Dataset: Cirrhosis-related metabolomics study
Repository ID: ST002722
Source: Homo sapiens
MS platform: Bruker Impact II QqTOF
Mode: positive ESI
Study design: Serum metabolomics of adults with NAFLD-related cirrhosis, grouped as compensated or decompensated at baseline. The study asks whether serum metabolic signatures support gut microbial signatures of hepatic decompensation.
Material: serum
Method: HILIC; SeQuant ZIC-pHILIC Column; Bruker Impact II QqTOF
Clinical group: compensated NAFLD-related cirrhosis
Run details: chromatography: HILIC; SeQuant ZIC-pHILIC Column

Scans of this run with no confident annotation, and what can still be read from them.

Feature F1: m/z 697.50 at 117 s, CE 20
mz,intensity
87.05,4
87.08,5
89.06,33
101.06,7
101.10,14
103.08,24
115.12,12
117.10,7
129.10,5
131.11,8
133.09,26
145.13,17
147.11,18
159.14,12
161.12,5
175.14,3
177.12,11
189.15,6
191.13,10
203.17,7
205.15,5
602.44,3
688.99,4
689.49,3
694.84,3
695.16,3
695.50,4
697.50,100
Reads as multiply charged ion. Another ion of the same compound would help confirm this. The spectrum may be mixed.

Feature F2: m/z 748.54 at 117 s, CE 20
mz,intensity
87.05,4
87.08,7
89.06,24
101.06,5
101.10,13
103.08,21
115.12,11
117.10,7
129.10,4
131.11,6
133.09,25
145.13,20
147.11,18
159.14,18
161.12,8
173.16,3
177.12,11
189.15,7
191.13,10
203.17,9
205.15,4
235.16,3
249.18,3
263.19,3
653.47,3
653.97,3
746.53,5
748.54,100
Reads as multiply charged ion. Another ion of the same compound would help confirm this.

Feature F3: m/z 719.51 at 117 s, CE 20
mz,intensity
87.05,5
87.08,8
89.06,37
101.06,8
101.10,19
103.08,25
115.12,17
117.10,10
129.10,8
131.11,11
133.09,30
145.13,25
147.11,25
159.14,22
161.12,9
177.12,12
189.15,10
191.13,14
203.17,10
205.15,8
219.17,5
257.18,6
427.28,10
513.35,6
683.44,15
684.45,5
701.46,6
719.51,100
Reads as multiply charged ion. Another ion of the same compound would help confirm this. The spectrum may be mixed.

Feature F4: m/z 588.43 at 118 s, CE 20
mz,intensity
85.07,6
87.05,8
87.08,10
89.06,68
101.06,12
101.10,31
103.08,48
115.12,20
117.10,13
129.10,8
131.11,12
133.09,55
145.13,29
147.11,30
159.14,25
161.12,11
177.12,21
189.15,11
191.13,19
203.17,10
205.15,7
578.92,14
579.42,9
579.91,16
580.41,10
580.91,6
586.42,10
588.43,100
Reads as multiply charged ion. Another ion of the same compound would help confirm this. The spectrum may be mixed.

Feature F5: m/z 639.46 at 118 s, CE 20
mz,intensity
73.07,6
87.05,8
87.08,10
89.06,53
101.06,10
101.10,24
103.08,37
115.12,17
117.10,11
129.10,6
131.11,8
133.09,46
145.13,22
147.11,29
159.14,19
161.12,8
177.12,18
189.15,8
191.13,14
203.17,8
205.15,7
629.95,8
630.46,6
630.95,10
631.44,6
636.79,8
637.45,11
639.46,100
Reads as multiply charged ion. Another ion of the same compound would help confirm this. The spectrum may be mixed.

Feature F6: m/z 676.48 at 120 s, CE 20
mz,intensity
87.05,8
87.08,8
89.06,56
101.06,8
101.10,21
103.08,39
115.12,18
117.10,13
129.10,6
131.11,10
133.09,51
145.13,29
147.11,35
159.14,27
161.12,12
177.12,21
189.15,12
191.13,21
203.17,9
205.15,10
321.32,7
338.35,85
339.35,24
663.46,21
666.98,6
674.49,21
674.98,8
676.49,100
Ion formula C32H70NO13+; adduct and structure open. This scan alone may not settle the call. The spectrum may be mixed.

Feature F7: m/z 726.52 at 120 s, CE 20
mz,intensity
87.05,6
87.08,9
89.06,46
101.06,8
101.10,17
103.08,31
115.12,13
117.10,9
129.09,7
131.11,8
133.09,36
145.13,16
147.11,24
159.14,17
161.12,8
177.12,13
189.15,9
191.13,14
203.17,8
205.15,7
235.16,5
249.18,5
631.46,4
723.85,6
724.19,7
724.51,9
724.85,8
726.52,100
Reads as multiply charged ion. Another ion of the same compound would help confirm this. The spectrum may be mixed.

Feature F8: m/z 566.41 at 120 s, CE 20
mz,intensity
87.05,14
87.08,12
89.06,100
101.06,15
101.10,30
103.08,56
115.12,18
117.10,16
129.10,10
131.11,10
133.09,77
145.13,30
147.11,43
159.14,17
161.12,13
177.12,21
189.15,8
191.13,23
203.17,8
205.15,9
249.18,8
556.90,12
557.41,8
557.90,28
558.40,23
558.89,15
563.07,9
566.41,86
Reads as multiply charged ion. Another ion of the same compound would help confirm this.

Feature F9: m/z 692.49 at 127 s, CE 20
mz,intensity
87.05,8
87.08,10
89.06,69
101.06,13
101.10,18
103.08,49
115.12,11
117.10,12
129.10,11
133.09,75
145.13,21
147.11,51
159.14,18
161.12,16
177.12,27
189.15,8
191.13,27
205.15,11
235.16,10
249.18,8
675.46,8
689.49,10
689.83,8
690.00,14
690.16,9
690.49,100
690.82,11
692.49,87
Tentative composition C32H70NO14+. This scan alone may not settle the call.

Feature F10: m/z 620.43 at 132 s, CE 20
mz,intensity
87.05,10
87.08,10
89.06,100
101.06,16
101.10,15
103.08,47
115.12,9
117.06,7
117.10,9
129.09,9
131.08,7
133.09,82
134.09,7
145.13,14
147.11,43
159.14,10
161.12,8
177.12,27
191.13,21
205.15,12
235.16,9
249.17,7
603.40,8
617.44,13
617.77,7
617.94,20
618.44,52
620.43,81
Ion formula C28H62NO13+; adduct and structure open. This scan alone may not settle the call.

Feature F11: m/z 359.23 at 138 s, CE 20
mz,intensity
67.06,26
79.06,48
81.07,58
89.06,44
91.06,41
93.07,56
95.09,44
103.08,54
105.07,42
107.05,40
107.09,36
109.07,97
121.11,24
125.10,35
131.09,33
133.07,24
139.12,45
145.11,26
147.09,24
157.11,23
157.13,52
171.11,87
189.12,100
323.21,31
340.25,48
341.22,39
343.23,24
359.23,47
Tentative composition C16H31N4O5+. The call may need more than this one scan.

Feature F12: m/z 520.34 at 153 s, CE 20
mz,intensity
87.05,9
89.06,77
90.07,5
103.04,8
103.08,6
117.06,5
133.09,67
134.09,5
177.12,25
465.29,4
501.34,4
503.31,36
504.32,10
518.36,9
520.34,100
Tentative composition C26H51NO7P+. The call may need more than this one scan.

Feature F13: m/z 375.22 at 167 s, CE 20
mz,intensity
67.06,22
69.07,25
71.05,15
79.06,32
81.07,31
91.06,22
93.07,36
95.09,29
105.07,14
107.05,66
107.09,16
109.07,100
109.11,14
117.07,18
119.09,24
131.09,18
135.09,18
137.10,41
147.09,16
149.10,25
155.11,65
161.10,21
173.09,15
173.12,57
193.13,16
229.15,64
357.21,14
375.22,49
Tentative composition C16H31N4O6+. The call may need more than this one scan.

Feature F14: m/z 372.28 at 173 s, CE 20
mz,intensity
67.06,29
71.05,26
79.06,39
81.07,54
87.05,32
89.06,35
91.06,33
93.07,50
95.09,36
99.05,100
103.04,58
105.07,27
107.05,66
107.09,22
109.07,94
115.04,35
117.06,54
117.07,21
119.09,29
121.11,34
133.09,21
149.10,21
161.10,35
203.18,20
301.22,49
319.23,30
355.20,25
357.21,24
Tentative composition C19H38N3O4+. The call may need more than this one scan.

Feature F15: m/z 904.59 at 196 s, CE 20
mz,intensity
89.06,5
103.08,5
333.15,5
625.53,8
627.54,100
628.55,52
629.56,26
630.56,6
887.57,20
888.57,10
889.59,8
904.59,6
Ion formula C47H87NO13P+; adduct and structure open. Class: Glycerophospholipids. This scan alone may not settle the call.

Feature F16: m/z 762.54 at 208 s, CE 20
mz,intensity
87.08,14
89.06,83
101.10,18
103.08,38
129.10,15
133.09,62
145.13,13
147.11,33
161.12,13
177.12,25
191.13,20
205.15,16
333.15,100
Tentative composition C44H77NO7P+. The call may need more than this one scan. The spectrum may be mixed.

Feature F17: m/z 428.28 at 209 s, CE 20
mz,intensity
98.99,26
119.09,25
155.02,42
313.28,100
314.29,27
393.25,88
Ion formula C19H43NO7P+; adduct and structure open. This scan alone may not settle the call.

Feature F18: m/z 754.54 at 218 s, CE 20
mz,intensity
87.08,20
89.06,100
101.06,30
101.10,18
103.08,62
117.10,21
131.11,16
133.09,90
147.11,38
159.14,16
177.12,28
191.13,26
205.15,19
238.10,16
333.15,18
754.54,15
Tentative composition C40H78NNaO8P+. The call may need more than this one scan. The spectrum may be mixed.

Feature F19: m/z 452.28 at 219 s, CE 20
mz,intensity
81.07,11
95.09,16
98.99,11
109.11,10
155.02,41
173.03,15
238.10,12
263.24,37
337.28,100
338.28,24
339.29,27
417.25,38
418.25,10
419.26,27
Tentative composition C21H43NO7P+. Another ion of the same compound would help confirm this.
